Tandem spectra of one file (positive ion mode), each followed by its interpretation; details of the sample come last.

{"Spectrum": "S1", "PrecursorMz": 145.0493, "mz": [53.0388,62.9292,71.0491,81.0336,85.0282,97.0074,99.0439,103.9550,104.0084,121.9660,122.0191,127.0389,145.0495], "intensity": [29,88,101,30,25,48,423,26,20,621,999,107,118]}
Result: Neutral losses: H2O to 127.0389, CH2O2 to 99.0439, C2H2O3 to 71.0491. Main product ions: 127.0389 C6H7O3+, 99.0439 C5H7O2+, 71.0491 C4H7O+. The ion is C6H9O4+. Some main peaks are unassigned, so the spectrum may be mixed. Observed at 12.8 min.

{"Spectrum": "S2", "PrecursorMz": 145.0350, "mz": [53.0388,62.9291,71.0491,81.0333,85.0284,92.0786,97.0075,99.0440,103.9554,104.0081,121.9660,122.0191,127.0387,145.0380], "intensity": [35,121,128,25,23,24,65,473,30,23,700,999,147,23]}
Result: Small ions: 99.0440 C5H7O2+, 71.0491 C4H7O+. Observed at 12.8 min.

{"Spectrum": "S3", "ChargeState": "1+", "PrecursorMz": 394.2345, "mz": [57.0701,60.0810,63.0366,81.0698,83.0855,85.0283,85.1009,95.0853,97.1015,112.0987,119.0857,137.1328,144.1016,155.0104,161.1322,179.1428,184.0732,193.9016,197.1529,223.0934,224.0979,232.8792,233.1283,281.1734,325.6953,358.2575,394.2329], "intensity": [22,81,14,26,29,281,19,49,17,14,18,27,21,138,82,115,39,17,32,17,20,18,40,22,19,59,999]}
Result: Tentative composition C18H37NO6P+. Another ion of the same compound would help confirm this. Observed at 12.8 min.

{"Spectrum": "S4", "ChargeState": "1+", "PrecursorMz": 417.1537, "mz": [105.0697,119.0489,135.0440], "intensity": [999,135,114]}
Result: C22H25O8+; most likely C22H24O8 as [M+H]+. No structure assigned. Observed at 12.8 min.

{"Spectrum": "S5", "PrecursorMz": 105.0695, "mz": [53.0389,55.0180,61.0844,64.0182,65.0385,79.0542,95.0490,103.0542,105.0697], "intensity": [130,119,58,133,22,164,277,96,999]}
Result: The ion is C8H9+. Observed at 12.9 min.

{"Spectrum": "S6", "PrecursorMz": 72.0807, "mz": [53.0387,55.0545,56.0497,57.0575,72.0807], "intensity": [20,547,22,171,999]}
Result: Neutral losses: NH3 to 55.0545. The ion is C4H10N+. Observed at 12.9 min.

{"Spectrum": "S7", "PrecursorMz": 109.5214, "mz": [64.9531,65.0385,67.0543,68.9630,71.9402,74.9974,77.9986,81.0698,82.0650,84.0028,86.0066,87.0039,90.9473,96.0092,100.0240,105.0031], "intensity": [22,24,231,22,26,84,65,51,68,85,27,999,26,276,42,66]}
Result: Unknown. Observed at 12.9 min.

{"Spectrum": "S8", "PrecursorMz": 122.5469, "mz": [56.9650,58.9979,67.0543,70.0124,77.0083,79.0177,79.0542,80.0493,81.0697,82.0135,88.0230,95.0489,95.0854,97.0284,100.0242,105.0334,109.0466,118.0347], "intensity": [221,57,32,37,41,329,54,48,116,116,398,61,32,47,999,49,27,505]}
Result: Unassigned. Observed at 12.9 min.

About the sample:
Sample origin: Homo sapiens
Method: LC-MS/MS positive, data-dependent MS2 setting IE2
Material: plasma
Title: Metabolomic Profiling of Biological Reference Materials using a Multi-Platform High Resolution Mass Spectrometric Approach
Tags: Metabolomics, Biofluid
